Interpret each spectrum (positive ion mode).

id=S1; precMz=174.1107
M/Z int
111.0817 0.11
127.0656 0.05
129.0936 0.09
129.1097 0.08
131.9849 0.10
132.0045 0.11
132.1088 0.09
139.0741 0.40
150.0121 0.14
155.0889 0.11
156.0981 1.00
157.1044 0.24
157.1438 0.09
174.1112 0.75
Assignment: The ion is C8H16NO3+. This scan alone may not settle the call. Elutes at 118 s.

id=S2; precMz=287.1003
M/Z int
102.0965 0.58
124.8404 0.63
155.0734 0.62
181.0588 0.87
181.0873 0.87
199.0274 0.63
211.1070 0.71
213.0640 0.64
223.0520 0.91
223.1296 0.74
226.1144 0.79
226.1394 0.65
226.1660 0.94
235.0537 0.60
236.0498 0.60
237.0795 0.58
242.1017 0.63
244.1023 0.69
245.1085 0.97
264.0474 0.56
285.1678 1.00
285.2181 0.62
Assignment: No confident formula. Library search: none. Elutes at 124 s.

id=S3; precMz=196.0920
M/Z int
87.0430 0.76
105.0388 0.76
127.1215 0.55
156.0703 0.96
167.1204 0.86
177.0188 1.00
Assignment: Tentative composition C8H15NNaO3+. Another ion of the same compound would help confirm this. Elutes at 127 s.

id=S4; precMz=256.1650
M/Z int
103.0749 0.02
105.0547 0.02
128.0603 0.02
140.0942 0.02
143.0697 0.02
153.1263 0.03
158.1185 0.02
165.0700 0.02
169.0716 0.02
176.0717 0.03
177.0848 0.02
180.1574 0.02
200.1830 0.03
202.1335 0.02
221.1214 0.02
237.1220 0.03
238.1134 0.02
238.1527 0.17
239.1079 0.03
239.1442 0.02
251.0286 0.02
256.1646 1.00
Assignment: Mass differences fit 3 H2O to 202.1335. Candidate ion formulas, none certain: C12H22N3O3+ 0.71. The first would be C12H21N3O3 as [M+H]+. Under C12H22N3O3+: peaks explained: 238.1527 C12H20N3O2+, 202.1335 C12H16N3+, 158.1185 C8H16NO2+, 143.0697 C7H11O3+, 105.0547 C4H9O3+, 103.0749 C5H11O2+. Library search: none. Elutes at 132 s.

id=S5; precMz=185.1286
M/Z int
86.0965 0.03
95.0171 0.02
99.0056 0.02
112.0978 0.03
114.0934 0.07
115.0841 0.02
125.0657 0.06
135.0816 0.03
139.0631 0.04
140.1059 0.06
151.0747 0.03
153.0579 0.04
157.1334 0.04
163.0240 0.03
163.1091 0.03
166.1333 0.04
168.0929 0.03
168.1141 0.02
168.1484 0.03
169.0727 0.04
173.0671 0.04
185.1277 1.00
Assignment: Mass differences fit CO to 157.1334. Fragments with one fitting formula: 86.0965 C5H12N+. No confident formula. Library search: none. Elutes at 133 s.

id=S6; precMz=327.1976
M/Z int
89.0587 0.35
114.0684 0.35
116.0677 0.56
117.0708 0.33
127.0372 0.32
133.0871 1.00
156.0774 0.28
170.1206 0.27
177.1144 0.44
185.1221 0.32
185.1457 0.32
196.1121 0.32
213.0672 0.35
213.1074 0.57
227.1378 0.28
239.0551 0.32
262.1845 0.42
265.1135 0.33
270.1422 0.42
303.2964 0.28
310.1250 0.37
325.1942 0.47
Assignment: Tentative composition C14H31O8+. This scan alone may not settle the call. Elutes at 138 s.

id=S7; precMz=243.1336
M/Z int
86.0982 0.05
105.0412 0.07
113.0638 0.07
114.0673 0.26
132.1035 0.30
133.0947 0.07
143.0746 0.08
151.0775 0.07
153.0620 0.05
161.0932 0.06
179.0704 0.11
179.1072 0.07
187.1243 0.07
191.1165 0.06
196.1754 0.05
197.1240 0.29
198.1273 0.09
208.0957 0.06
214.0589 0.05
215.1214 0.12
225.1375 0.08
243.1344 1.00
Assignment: Tentative composition C11H19N2O4+. This scan alone may not settle the call. Elutes at 141 s.

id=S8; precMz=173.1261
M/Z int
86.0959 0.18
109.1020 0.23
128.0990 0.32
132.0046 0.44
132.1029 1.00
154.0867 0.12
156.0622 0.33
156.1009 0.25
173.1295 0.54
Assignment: Mass differences fit NH3 to 156.1009. Fragments with one fitting formula: 86.0959 C5H12N+. No confident formula. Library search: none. Elutes at 143 s.

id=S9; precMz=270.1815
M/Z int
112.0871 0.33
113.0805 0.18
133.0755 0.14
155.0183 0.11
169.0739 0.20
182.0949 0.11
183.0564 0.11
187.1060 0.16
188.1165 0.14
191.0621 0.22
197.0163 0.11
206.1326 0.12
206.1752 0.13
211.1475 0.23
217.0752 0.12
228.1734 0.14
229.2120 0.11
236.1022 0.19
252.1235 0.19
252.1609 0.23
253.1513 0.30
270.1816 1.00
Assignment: Mass differences fit C2H2O to 228.1734. No confident formula. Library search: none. Elutes at 149 s.

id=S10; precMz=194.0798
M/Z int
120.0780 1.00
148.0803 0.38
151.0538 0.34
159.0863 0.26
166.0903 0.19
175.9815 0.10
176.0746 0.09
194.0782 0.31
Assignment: Tentative composition C10H12NO3+. This scan alone may not settle the call. Elutes at 150 s.

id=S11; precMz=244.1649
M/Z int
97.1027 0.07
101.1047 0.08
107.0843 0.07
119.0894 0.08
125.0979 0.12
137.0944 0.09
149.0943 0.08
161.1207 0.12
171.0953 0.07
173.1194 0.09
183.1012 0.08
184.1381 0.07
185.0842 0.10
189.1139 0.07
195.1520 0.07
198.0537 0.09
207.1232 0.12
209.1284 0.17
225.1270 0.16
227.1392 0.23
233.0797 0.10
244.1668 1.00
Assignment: Mass differences fit NH3 to 227.1392, H2O + NH3 to 209.1284. Fragments with one fitting formula: 125.0979 C8H13O+, 97.1027 C7H13+. No confident formula. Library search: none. Elutes at 155 s.

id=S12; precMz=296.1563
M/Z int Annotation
114.0683 0.10
234.0962 0.07
250.1607 0.03
260.1238 0.03
269.1446 0.02
278.1491 0.76 C14H20N3O3+ loss of H2O
279.1474 0.15
294.1526 0.06
296.1593 1.00 C14H22N3O4+ precursor
Assignment: Tentative composition C14H22N3O4+. This scan alone may not settle the call. (p = 0.69). Elutes at 156 s.

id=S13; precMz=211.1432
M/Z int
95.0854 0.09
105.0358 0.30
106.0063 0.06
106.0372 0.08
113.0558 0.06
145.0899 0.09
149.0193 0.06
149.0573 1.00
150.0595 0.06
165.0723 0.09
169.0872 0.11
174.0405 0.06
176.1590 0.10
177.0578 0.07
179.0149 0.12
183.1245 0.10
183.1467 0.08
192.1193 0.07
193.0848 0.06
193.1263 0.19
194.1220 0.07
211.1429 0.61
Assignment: Tentative composition C11H19N2O2+. Elutes at 158 s.

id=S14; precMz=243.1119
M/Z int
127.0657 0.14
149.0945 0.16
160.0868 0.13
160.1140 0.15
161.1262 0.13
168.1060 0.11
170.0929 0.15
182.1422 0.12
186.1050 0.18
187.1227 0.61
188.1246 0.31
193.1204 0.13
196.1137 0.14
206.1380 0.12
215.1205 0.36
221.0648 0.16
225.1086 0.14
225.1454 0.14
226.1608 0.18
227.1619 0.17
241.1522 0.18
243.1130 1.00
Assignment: Tentative composition C14H15N2O2+. Elutes at 164 s.

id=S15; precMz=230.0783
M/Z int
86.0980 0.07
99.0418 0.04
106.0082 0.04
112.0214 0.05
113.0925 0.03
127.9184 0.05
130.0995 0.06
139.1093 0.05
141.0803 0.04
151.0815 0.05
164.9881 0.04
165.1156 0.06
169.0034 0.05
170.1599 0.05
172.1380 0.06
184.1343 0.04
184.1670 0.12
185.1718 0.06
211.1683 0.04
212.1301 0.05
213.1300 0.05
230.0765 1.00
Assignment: The ion is C11H13NNaO3+. Another ion of the same compound would help confirm this. Elutes at 165 s.

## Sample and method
Source: Homo sapiens
MS platform: maXis
Treatment: decomposition of donor body outdoors
Method: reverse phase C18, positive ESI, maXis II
Material: skin swab
Clinical group: deceased
Extract: 80% methanol
Study: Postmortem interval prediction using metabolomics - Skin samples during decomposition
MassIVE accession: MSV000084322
